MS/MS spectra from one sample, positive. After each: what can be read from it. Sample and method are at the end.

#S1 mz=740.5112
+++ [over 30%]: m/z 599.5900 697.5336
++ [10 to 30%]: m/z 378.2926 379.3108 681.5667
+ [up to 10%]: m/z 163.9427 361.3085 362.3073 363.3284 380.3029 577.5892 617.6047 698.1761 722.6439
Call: The ion is C39H76NNaO8P+. A better scan would help confirm this. Much of the strong signal is not assigned to this ion. It comes off at 56.4 min.

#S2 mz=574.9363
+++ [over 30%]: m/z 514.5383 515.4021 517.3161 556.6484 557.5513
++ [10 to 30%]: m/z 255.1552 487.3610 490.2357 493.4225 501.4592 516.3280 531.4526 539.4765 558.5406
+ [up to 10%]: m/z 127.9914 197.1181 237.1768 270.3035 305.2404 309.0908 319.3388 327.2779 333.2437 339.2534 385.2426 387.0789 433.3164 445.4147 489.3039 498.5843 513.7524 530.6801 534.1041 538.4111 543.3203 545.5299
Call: Likely inorganic or metal-containing ion. A better scan would help confirm this. (p = 0.78). It comes off at 78.9 min.

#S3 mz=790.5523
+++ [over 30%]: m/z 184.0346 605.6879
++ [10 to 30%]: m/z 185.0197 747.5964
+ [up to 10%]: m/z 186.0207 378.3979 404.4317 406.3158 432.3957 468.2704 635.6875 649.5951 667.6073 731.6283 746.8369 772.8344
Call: Best ion formula, uncertain: C42H81NO10P+. It comes off at 58.2 min.

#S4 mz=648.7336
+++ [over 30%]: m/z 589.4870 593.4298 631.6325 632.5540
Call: Best ion formula, uncertain: C45H94N+. A better scan would help confirm this. It comes off at 75.8 min.

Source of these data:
Organism: Homo sapiens
Instrument: LTQ Orbitrap Velos
Time: 7 hours
Material: Calu-3 2B4 cells
Method: lipidomics, positive mode
Treatment: mock infection
Study: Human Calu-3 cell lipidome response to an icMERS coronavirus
